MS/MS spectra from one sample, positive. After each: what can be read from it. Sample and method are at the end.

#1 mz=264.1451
20-100%: [247.1385; 246.1346 [C11H20NO5+ (H2O lost)]; 228.1198; 200.1286 [C10H18NO3+ (CH2O2 + H2O lost)]; 182.1216; 131.0561; 122.0740]
5-20%: [264.1476; 254.0397; 245.0270; 244.9799; 232.9118; 229.1282; 219.1473; 218.1400; 213.9708; 202.8651; 201.1308; 172.9285; 171.0935; 166.0750; 144.0505; 132.9590; 132.0625]
0-5%: [177.0068]
Interpretation: Likely formula C11H21NO6 ([M+H]+, ion C11H22NO6+). Class: Carboxylic acids and derivatives. This scan alone may not settle the call. (p = 0.91). Eluted at 0.5 min.
Structure candidates for C11H21NO6 [M+H]+, most likely first: CC(C)CC(NCC(=O)C(O)C(O)CO)C(=O)O: 0.17; CC(C)CC(NCC1(O)OCC(O)C1O)C(=O)O (in silico): 0.05; none of these: 0.78

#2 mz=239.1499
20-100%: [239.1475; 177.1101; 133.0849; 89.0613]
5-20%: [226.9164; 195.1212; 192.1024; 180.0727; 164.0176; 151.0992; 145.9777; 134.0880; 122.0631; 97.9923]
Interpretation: Ion formula C10H23O6+; adduct and structure open. This scan alone may not settle the call. Some main peaks are unassigned, so the spectrum may be mixed. Eluted at 1.8 min.

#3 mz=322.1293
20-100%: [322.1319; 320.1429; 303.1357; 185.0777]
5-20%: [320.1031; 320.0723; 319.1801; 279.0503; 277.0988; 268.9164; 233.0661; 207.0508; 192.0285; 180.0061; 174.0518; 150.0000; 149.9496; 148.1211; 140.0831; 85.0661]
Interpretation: Best ion formula, uncertain: C17H16N5O2+. This scan alone may not settle the call. Eluted at 2.1 min.

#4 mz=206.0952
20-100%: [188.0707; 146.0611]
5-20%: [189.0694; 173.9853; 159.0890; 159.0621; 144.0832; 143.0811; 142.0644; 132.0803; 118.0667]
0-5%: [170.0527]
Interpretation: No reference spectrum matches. No confident formula. Fragments with one fitting formula: 143.0811 C6H11N2O2+, 142.0644 C10H8N+, 132.0803 C9H10N+. Eluted at 1.6 min.

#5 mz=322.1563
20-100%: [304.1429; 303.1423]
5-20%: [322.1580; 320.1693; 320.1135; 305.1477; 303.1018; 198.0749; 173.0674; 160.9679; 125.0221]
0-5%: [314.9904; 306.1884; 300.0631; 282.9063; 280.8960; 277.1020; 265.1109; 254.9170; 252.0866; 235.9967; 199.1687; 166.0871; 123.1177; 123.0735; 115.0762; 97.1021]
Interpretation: Best ion formula, uncertain: C19H20N3O2+. Eluted at 2.0 min.

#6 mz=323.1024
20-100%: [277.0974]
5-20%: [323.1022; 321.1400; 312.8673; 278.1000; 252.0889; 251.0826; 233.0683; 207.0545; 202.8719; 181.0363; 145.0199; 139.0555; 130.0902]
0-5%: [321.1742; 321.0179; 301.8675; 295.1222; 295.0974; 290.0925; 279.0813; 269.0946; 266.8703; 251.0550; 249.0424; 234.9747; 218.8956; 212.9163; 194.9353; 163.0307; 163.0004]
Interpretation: Reads as metal adduct ion. (p = 0.51). Eluted at 1.8 min.

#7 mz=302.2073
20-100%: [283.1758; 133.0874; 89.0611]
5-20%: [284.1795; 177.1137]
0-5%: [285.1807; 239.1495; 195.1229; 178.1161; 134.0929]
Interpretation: Likely magnesium adduct ion: MgC16H31O2Na+. (p = 0.53). Eluted at 2.1 min.

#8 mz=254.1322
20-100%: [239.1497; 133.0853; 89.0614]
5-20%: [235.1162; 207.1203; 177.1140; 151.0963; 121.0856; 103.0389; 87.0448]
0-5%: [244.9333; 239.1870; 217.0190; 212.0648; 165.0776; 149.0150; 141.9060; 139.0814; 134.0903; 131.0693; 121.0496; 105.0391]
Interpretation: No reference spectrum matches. No confident formula. Eluted at 1.8 min.

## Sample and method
Source: Homo sapiens
Acquired on: maXis impact HD
Extract: 90% ethanol-water
Method: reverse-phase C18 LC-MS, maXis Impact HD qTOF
Material: stool (fecal swab)
Data set: American Gut Phase 1 - Metabolomics
